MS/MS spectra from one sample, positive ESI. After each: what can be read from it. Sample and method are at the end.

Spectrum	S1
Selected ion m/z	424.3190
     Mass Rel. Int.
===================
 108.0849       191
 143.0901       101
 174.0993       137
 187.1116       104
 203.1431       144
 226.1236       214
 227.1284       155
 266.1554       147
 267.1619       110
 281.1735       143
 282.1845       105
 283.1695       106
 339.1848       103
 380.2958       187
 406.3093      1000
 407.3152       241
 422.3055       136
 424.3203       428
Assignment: Candidate ion formulas, none certain: C28H42NO2+, score 0.91. Under C28H42NO2+: fragment formulas: 406.3093 C28H40NO+, 380.2958 C26H38NO+, 283.1695 C19H23O2+, 282.1845 C19H24NO+, 266.1554 C18H20NO+, 226.1236 C15H16NO+, 203.1431 C14H19O+, 187.1116 C13H15O+. Neutral losses: H2O to 406.3093. Retention 379 s.

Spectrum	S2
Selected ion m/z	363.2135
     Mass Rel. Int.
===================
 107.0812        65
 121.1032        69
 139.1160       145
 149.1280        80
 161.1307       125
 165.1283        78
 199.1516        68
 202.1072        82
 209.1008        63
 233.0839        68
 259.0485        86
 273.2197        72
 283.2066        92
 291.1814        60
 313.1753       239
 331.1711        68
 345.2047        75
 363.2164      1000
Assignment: Neutral losses: H2O to 345.2047. Low-mass fragments fit 165.1283 C11H17O+, 149.1280 C6H17N2O2+, 107.0812 C3H11N2O2+. Retention 332 s.

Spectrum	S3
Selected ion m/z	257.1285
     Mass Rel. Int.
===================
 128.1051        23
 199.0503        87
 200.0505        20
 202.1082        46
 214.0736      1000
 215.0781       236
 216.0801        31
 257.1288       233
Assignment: Candidate ion formulas, none certain: C15H17N2O2+, score 0.60. The first would be C15H16N2O2 as [M+H]+. Retention 180 s.

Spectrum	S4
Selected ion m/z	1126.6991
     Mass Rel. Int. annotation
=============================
  98.0667        62
 176.9665        68  C4HO8+
 200.9504        62
 226.9545       268 C3HNO11+•
 283.0202       388
 284.0187        58
 353.1735        59
 386.9960        59
 445.0721      1000
 446.0791        78
 494.2832        60
 704.6141       399
 705.6345       100
 706.6304        86
 720.6780        62
 964.6653       258
 965.6488       176
1126.7031       256 C54H106NNaO19P+ precursor
Assignment: Best ion formula, uncertain: C54H106NNaO19P+. Another ion of the same compound would help confirm this. Confidence 0.72. Retention 738 s.

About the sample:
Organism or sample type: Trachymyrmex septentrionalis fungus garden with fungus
Mass spectrometer: maXis
Strain: JKS1884
Extract: dichloromethane-methanol 2:1
Method: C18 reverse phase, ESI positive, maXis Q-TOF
Material: fungus garden
Title: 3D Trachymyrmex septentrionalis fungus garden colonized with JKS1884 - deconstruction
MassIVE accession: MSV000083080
